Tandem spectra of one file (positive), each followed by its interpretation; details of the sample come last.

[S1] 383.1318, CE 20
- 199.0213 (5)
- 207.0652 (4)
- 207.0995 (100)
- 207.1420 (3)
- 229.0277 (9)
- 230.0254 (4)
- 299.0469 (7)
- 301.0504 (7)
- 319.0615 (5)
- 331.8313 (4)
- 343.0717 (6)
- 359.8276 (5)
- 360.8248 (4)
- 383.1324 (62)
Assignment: C16H24NaO9+; most likely C16H24O9 as [M+Na]+. No structure assigned. Another ion of the same compound would help confirm this. Estimated probability 0.83.
Annotated peaks: 199.0213 C6H8NaO6+ | 207.0995 C10H16NaO3+ | 383.1324 precursor

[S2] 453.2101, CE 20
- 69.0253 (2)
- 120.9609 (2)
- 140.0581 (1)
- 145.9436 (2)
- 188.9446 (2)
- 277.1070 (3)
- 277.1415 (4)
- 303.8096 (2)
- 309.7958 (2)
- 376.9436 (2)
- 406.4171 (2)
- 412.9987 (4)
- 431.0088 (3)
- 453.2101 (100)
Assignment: The ion is C18H38KO10+. Another ion of the same compound would help confirm this.

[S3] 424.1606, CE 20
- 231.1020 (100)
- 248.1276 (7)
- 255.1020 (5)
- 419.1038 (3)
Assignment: Tentatively O=C(O)C1OC(Oc2cc(O)cc(CCc3cccc(O)c3)c2)C(O)C(O)C1O or a related isomer (C20H22O9, [M+NH4]+). Estimated probability 0.52.
Possible structures for C20H22O9 [M+NH4]+ (probability): O=C(O)C1OC(Oc2cccc(CCc3cc(O)cc(O)c3)c2)C(O)C(O)C1O 0.28 | O=C(O)C1OC(Oc2cc(O)cc(CCc3cccc(O)c3)c2)C(O)C(O)C1O 0.19 | O=C(O)C1OC(Oc2cc(O)cc(CCc3ccccc3O)c2)C(O)C(O)C1O 0.11 | dihydroresveratrol-3-O-glucuronide, O=C(O)C1OC(Oc2cc(O)cc(CCc3ccc(O)cc3)c2)C(O)C(O)C1O 0.07 | something else 0.35
Annotated peaks: 231.1020 C14H15O3+ | 248.1276 C14H18NO3+ | 255.1020 C16H15O3+

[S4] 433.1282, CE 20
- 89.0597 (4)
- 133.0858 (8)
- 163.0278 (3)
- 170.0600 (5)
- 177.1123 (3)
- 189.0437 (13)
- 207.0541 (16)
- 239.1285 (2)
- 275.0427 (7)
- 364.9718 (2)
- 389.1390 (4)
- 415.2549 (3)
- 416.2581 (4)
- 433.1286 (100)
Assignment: Losses from the precursor: CO2 to 389.1390. Fragments with one fitting formula: 133.0858 C6H13O3+, 89.0597 C4H9O2+. Formula: undetermined. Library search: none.

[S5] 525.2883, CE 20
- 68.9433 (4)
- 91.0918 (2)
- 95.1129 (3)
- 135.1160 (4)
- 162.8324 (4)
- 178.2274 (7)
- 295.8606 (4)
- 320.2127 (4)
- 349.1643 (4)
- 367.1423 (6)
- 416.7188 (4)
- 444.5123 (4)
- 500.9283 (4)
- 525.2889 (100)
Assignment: Tentative composition C22H46NaO12+. Another ion of the same compound would help confirm this.

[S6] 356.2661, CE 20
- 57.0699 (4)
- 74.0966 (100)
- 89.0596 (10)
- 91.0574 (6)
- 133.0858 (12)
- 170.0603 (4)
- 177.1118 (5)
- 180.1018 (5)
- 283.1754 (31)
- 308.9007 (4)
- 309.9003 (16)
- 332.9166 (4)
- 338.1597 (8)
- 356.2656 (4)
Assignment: Tentative composition C16H38NO7+. Estimated probability 0.80.
Annotated peaks: 57.0699 C4H9+ | 89.0596 C4H9O2+ | 133.0858 C6H13O3+ | 177.1118 C8H17O4+ | 180.1018 C10H14NO2+ | 283.1754 C12H27O7+ | 356.2656 precursor

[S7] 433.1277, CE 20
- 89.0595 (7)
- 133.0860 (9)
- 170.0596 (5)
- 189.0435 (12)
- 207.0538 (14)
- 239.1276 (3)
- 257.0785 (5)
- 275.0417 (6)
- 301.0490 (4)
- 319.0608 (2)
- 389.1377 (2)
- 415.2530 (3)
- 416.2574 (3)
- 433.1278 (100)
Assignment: Losses from the precursor: CO2 to 389.1377. Fragments with one fitting formula: 133.0860 C6H13O3+, 89.0595 C4H9O2+. Formula: undetermined. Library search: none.

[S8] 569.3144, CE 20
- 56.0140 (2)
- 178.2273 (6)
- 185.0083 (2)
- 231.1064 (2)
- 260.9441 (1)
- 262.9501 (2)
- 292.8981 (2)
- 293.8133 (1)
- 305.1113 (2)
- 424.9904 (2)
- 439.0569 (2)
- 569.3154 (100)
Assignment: Tentative composition C24H50NaO13+. Another ion of the same compound would help confirm this.

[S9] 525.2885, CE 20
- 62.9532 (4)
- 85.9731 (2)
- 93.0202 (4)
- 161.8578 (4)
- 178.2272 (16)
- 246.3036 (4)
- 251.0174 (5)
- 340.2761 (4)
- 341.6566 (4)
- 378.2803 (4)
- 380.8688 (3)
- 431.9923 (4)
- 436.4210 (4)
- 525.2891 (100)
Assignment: Tentative composition C22H46NaO12+. Another ion of the same compound would help confirm this.

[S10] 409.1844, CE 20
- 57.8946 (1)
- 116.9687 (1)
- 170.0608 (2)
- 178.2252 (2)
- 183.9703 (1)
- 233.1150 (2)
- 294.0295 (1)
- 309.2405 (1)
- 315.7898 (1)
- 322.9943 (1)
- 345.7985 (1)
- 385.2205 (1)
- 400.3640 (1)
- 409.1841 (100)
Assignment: Tentative composition C16H34KO9+. Another ion of the same compound would help confirm this.

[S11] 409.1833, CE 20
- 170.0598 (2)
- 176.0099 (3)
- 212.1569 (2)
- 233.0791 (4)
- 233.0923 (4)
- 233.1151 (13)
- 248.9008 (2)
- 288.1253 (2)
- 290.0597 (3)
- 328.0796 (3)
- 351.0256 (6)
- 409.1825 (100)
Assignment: Tentative composition C16H34KO9+. Another ion of the same compound would help confirm this.

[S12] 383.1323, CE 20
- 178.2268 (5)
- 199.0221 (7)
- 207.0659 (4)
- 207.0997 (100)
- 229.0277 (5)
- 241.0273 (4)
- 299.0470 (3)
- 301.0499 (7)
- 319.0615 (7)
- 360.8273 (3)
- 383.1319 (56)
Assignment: C16H24NaO9+; most likely C16H24O9 as [M+Na]+. No structure assigned. Another ion of the same compound would help confirm this. Estimated probability 0.83.
Annotated peaks: 199.0221 C6H8NaO6+ | 207.0997 C10H16NaO3+ | 383.1319 precursor

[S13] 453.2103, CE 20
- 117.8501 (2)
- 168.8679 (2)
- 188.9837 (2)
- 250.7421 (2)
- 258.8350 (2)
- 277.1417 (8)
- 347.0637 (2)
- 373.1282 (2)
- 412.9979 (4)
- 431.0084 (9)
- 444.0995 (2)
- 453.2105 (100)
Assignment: The ion is C18H38KO10+. Another ion of the same compound would help confirm this.

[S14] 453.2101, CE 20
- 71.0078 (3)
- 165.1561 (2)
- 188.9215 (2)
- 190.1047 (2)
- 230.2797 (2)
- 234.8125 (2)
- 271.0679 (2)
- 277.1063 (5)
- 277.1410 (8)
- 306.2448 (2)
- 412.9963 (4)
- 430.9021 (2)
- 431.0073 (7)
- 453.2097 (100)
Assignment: The ion is C18H38KO10+. Another ion of the same compound would help confirm this.

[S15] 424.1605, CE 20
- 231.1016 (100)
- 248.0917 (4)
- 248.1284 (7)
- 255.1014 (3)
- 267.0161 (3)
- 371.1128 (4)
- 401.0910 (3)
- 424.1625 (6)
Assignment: Tentatively O=C(O)C1OC(Oc2cc(O)cc(CCc3cccc(O)c3)c2)C(O)C(O)C1O or a related isomer (C20H22O9, [M+NH4]+). Estimated probability 0.52.
Possible structures for C20H22O9 [M+NH4]+ (probability): O=C(O)C1OC(Oc2cccc(CCc3cc(O)cc(O)c3)c2)C(O)C(O)C1O 0.28 | O=C(O)C1OC(Oc2cc(O)cc(CCc3cccc(O)c3)c2)C(O)C(O)C1O 0.19 | O=C(O)C1OC(Oc2cc(O)cc(CCc3ccccc3O)c2)C(O)C(O)C1O 0.11 | dihydroresveratrol-3-O-glucuronide, O=C(O)C1OC(Oc2cc(O)cc(CCc3ccc(O)cc3)c2)C(O)C(O)C1O 0.07 | something else 0.35
Annotated peaks: 231.1016 C14H15O3+ | 248.1284 C14H18NO3+ | 424.1625 precursor

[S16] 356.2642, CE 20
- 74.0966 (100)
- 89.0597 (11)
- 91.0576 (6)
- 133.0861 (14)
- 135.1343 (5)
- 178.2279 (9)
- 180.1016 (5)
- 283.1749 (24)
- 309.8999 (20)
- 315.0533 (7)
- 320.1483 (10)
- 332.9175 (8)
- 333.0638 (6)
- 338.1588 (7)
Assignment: Fragments with one fitting formula: 133.0861 C6H13O3+, 89.0597 C4H9O2+, 74.0966 C4H12N+. Formula: undetermined. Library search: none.

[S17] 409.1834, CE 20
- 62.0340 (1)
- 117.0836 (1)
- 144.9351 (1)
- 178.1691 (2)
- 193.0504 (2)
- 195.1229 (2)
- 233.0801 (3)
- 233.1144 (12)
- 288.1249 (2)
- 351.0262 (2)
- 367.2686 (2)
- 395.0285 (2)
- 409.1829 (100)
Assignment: Tentative composition C16H34KO9+. Another ion of the same compound would help confirm this.

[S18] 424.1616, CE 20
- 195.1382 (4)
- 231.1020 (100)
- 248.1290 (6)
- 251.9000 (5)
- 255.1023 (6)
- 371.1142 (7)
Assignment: Tentatively O=C(O)C1OC(Oc2cc(O)cc(CCc3cccc(O)c3)c2)C(O)C(O)C1O or a related isomer (C20H22O9, [M+NH4]+). Class: Stilbenes. Estimated probability 0.52.
Possible structures for C20H22O9 [M+NH4]+ (probability): O=C(O)C1OC(Oc2cccc(CCc3cc(O)cc(O)c3)c2)C(O)C(O)C1O 0.28 | O=C(O)C1OC(Oc2cc(O)cc(CCc3cccc(O)c3)c2)C(O)C(O)C1O 0.19 | O=C(O)C1OC(Oc2cc(O)cc(CCc3ccccc3O)c2)C(O)C(O)C1O 0.11 | dihydroresveratrol-3-O-glucuronide, O=C(O)C1OC(Oc2cc(O)cc(CCc3ccc(O)cc3)c2)C(O)C(O)C1O 0.07 | something else 0.35
Annotated peaks: 195.1382 C12H19O2+ | 231.1020 C14H15O3+ | 248.1290 C14H18NO3+ | 255.1023 C16H15O3+ | 371.1142 C20H19O7+

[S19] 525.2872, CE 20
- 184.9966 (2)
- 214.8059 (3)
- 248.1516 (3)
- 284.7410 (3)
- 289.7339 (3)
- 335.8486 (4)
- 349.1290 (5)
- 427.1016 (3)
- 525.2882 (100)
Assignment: Tentative composition C22H46NaO12+. Another ion of the same compound would help confirm this.

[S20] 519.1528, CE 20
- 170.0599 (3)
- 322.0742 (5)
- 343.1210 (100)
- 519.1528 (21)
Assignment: C25H28ClN2O8+; most likely C25H27ClN2O8 as [M+H]+. No structure assigned. This scan alone may not settle the call. Estimated probability 0.93.
Annotated peaks: 343.1210 C19H20ClN2O2+ | 519.1528 precursor

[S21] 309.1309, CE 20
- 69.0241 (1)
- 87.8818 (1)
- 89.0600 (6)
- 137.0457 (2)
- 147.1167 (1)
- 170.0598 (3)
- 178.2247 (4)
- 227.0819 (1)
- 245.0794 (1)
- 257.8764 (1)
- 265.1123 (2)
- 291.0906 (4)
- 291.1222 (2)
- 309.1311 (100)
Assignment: Fragments with one fitting formula: 147.1167 C11H15+, 137.0457 C5H5N4O+, 89.0600 C4H9O2+. Formula: undetermined. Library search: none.

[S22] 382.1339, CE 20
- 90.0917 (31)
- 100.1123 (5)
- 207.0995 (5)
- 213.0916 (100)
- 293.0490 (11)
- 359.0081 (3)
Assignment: Fragments with one fitting formula: 90.0917 C4H12NO+. Formula: undetermined. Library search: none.

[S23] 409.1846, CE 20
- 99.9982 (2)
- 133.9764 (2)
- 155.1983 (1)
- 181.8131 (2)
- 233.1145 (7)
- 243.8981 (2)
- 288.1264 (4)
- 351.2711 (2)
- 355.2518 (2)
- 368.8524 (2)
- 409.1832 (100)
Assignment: Tentative composition C16H34KO9+. Another ion of the same compound would help confirm this.

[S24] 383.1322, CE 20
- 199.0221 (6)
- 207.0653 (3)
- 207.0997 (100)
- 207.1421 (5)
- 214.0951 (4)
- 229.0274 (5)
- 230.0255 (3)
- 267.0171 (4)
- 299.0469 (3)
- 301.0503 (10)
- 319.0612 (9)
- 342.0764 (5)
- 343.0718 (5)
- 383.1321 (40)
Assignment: C16H24NaO9+; most likely C16H24O9 as [M+Na]+. No structure assigned. Another ion of the same compound would help confirm this. Estimated probability 0.83.
Annotated peaks: 199.0221 C6H8NaO6+ | 207.0997 C10H16NaO3+ | 383.1321 precursor

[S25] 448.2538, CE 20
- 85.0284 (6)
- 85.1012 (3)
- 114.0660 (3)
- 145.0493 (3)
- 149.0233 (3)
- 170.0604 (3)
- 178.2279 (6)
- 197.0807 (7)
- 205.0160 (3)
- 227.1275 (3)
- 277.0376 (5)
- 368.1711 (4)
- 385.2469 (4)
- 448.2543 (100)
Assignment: Tentative composition C21H38NO9+. This scan alone may not settle the call. Estimated probability 0.90.
Annotated peaks: 85.0284 C4H5O2+ | 85.1012 C6H13+ | 145.0493 C6H9O4+ | 149.0233 C8H5O3+ | 170.0604 C11H8NO+ | 197.0807 C10H13O4+ | 227.1275 C12H19O4+ | 368.1711 C18H26NO7+ | 385.2469 C20H35NO6+• | 448.2543 precursor

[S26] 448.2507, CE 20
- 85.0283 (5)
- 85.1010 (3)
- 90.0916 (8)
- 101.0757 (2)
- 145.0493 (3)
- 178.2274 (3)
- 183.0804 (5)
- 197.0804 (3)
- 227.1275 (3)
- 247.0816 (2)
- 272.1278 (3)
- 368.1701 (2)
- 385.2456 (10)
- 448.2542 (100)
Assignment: Fragments with one fitting formula: 90.0916 C4H12NO+, 85.1010 C6H13+, 85.0283 C4H5O2+. Formula: undetermined. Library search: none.

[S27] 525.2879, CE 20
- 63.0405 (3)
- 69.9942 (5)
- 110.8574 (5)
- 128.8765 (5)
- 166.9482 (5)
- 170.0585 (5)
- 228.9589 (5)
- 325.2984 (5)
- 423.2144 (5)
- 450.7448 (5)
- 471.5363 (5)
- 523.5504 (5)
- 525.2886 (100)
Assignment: Tentative composition C22H46NaO12+. Another ion of the same compound would help confirm this.

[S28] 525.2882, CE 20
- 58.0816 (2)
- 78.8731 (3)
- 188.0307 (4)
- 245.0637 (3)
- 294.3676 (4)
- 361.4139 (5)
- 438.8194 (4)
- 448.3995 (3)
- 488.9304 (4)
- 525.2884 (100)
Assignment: Tentative composition C22H46NaO12+. Another ion of the same compound would help confirm this.

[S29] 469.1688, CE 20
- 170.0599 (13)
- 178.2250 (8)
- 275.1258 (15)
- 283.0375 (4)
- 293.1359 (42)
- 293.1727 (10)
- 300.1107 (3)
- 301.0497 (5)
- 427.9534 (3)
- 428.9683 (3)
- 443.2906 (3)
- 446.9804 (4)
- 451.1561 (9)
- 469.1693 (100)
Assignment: C20H30NaO11+; most likely C20H30O11 as [M+Na]+. No structure assigned. Estimated probability 0.73.
Annotated peaks: 275.1258 C14H20NaO4+ | 293.1359 C14H22NaO5+ | 293.1727 C15H26NaO4+ | 469.1693 precursor

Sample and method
Species named by the depositors: Homo sapiens
Title: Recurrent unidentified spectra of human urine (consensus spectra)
